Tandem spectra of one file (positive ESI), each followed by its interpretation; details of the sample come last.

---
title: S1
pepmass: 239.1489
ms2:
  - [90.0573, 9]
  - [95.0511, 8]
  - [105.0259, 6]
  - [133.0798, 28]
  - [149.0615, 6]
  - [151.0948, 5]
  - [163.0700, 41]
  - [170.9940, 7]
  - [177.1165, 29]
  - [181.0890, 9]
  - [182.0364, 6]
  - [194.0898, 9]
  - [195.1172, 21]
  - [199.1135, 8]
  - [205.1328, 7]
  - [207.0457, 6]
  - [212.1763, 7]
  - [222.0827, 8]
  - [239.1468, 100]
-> Best ion formula, uncertain: C10H23O6+. A better scan would help confirm this. RT = 105 s

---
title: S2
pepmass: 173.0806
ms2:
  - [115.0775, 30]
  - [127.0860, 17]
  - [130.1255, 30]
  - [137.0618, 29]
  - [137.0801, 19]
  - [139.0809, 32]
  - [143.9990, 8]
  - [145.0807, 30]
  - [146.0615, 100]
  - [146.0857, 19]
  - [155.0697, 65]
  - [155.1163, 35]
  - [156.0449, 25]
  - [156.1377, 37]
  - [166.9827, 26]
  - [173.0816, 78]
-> Losses from the precursor: H2O to 155.0697. Best ion formula, uncertain: C8H13O4+. A better scan would help confirm this. RT = 106 s

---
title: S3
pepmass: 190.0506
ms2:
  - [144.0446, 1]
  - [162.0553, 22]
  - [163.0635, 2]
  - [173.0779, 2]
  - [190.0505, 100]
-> Losses from the precursor: CO to 162.0553. [M+H]+ of C10H7NO3; best candidate, uncertain: Kynurenic acid, O=C(O)c1cc(=O)c2ccccc2[nH]1. A better scan would help confirm this. (p = 0.69). RT = 111 s.
Structure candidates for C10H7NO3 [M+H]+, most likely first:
- 0.69 Kynurenic acid, O=C(O)c1cc(=O)c2ccccc2[nH]1
- 0.31 something else

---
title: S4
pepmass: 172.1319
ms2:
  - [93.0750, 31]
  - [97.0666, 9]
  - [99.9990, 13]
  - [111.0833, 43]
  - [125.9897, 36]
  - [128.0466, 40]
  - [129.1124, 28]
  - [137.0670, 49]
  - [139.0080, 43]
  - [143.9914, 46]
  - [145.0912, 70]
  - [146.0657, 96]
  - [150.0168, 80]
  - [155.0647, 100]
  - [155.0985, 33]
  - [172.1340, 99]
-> Best ion formula, uncertain: C9H18NO2+. A better scan would help confirm this. Some main peaks are unassigned, so the spectrum may be mixed. RT = 104 s

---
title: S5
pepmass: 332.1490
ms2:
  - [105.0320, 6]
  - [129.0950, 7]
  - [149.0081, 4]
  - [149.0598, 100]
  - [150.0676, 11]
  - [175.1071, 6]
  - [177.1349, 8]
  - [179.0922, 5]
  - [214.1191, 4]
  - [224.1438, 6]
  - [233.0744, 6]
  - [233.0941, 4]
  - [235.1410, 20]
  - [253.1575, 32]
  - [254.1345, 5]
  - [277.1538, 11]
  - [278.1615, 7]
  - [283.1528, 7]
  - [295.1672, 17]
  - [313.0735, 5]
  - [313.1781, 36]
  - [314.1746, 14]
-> Best ion formula, uncertain: C18H22NO5+. RT = 104 s

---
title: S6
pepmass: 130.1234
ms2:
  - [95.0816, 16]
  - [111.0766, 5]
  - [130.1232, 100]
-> Best ion formula, uncertain: C7H16NO+. Possibly formed in the source. RT = 122 s

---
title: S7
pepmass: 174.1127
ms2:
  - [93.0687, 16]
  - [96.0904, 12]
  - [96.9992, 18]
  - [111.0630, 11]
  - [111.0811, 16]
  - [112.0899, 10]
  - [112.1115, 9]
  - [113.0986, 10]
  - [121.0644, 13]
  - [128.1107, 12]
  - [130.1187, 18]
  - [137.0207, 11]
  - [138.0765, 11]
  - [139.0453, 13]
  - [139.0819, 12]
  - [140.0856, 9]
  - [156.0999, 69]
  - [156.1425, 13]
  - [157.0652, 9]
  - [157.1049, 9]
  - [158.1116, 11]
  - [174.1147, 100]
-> Fragments: 111.0811 C7H11O+, 93.0687 C7H9+. Best ion formula, uncertain: C8H16NO3+. RT = 120 s

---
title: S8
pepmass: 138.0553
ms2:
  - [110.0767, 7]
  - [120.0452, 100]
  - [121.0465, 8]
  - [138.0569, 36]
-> Losses from the precursor: H2O to 120.0452. Best ion formula, uncertain: C7H8NO2+. (p = 0.90). RT = 125 s

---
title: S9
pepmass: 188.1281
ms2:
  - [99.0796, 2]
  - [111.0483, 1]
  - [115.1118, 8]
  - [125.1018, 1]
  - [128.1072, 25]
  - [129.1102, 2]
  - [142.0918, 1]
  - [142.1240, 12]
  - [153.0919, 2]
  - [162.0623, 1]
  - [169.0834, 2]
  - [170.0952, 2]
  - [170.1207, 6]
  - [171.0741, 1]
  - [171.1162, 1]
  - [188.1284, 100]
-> Losses from the precursor: CH2O2 to 142.1240, C2H4O2 to 128.1072. Fragment formulas: 142.1240 C8H16NO+, 128.1072 C7H14NO+, 115.1118 C7H15O+. [M+H]+ of C9H17NO3; best candidate, uncertain: 2-amino-4-oxononanoic acid, CCCCCC(=O)CC(N)C(=O)O. (p = 0.69). RT = 116 s.
Structure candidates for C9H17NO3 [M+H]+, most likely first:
- 0.69 2-amino-4-oxononanoic acid, CCCCCC(=O)CC(N)C(=O)O
- 0.31 something else

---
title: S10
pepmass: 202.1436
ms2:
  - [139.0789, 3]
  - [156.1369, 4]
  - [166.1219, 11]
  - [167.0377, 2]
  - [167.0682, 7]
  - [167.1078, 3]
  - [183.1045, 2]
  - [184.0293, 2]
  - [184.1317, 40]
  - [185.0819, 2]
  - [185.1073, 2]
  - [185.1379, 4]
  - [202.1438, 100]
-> Losses from the precursor: 2 H2O to 166.1219. Likely formula C10H19NO3 ([M+H]+, ion C10H20NO3+). (p = 0.81). RT = 123 s

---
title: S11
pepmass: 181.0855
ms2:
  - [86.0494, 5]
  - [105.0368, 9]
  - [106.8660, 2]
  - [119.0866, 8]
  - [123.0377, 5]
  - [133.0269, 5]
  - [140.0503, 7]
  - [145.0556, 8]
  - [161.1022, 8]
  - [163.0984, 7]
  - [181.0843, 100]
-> Best ion formula, uncertain: C10H13O3+. A better scan would help confirm this. RT = 110 s

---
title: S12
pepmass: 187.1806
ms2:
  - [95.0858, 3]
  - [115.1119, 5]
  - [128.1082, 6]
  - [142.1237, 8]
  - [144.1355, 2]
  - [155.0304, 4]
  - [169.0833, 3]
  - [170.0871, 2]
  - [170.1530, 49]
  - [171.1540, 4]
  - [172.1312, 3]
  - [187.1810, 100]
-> Losses from the precursor: C2H7N to 142.1237, C3H9N to 128.1082. Likely formula C10H22N2O ([M+H]+, ion C10H23N2O+). A better scan would help confirm this. (p = 0.81). RT = 124 s.
Structure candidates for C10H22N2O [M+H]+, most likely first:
- 0.09 N-(3-aminopropyl)heptanamide, CCCCCCC(=O)NCCCN (in silico)
- 0.03 7-(3-aminopropylamino)heptan-2-one, CC(=O)CCCCCNCCCN
- 0.03 putrescine-C6:0, CCCCCC(=O)NCCCCN (in silico)
- 0.85 something else

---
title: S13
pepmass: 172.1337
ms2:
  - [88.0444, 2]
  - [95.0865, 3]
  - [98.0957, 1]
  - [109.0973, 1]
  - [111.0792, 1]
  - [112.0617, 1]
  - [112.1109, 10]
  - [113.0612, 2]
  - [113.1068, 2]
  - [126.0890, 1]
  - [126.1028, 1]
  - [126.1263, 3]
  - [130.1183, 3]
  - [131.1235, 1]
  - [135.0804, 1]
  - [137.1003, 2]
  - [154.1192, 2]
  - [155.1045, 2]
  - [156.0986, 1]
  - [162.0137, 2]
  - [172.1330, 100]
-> Losses from the precursor: C3H9N to 113.0612. Likely formula C9H17NO2 ([M+H]+, ion C9H18NO2+). RT = 122 s

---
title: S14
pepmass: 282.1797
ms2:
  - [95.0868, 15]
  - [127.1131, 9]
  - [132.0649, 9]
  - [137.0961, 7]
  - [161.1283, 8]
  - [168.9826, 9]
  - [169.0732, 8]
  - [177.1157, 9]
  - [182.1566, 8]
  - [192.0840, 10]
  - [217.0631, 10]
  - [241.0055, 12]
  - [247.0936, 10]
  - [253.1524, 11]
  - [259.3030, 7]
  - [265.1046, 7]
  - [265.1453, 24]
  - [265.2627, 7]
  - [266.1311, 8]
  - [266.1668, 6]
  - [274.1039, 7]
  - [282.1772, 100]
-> Small ions: 132.0649 C5H10NO3+, 95.0868 C7H11+. No formula scored well. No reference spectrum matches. RT = 117 s

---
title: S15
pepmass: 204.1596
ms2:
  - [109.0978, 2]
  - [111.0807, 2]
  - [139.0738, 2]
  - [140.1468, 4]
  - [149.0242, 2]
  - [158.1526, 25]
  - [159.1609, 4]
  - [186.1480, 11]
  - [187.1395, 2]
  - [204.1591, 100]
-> Likely formula C10H21NO3 ([M+H]+, ion C10H22NO3+). Class: Carboxylic acids and derivatives. (p = 0.85). RT = 109 s

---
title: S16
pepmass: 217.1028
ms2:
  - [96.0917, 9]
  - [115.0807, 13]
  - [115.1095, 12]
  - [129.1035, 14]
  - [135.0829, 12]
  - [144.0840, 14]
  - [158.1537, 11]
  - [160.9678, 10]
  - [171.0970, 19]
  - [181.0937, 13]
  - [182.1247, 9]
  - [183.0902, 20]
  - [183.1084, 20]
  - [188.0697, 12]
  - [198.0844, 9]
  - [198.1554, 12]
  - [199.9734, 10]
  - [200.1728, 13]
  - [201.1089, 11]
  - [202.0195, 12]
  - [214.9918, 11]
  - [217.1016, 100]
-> Losses from the precursor: CH2O2 to 171.0970. No formula scored well. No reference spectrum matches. RT = 114 s

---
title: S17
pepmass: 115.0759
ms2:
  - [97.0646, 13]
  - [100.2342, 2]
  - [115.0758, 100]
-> Losses from the precursor: H2O to 97.0646. Likely formula C6H10O2 ([M+H]+, ion C6H11O2+). A better scan would help confirm this. (p = 0.76). RT = 114 s.
Structure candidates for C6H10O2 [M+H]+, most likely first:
- 0.21 Gamma-Caprolactone, CCC1CCC(=O)O1
- 0.79 something else

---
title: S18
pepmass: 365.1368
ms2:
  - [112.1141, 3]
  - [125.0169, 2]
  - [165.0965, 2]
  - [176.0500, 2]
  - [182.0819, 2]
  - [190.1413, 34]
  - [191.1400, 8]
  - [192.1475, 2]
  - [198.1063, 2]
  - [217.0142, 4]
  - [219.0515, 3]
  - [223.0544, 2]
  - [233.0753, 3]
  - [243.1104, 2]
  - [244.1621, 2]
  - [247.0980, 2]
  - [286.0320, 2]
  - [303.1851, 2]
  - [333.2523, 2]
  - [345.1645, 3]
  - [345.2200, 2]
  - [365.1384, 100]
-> Best ion formula, uncertain: C20H22NaO5+. Another ion of the same compound would help confirm this. RT = 121 s

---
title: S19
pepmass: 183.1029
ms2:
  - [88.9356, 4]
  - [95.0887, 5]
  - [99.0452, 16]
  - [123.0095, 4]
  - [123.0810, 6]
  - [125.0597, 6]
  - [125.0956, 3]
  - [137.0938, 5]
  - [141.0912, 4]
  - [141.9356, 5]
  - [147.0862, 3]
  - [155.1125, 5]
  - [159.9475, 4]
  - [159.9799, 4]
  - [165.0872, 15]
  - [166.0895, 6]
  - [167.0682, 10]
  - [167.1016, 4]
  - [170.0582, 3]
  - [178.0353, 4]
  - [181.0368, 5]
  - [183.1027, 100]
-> Losses from the precursor: C2H4O2 to 123.0810. The ion is C10H15O3+. A better scan would help confirm this. RT = 117 s

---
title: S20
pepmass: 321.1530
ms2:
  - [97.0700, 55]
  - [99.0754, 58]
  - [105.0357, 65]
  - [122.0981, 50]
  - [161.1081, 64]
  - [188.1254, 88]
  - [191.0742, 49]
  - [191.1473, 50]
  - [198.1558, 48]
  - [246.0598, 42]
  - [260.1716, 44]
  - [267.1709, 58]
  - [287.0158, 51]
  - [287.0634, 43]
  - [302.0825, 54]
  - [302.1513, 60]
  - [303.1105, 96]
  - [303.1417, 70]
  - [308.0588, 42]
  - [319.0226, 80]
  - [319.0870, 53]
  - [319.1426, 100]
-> Losses from the precursor: H2O to 303.1417. Small ions: 122.0981 C8H12N+. No formula scored well. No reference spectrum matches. RT = 117 s

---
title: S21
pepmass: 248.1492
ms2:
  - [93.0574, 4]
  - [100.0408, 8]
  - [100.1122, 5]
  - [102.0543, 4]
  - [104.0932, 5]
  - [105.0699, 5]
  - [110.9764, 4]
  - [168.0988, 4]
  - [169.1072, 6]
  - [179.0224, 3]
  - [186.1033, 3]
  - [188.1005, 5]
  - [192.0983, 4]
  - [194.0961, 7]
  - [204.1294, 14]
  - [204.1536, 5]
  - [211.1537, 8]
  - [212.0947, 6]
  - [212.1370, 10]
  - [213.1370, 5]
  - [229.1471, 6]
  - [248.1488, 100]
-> Small ions: 102.0543 C4H8NO2+, 100.1122 C6H14N+, 100.0408 C4H6NO2+. No formula scored well. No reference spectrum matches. RT = 118 s

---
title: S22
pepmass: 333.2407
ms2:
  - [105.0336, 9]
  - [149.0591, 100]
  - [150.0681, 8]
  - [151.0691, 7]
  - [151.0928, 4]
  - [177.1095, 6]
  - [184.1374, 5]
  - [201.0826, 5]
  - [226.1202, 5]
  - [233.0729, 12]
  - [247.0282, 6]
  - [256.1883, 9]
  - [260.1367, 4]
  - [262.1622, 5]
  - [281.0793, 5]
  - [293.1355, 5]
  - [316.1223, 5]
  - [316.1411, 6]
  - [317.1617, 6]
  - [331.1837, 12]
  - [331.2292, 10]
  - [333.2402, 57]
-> Best ion formula, uncertain: C21H33O3+. (p = 0.58). RT = 111 s

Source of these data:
Organism or sample type: Homo sapiens
Acquired on: maXis
Sample metadata: material: skin swab; treatment: decomposition of donor body outdoors; method: reverse phase C18, positive ESI, maXis II; extract: 80% methanol; clinical group: deceased
Study: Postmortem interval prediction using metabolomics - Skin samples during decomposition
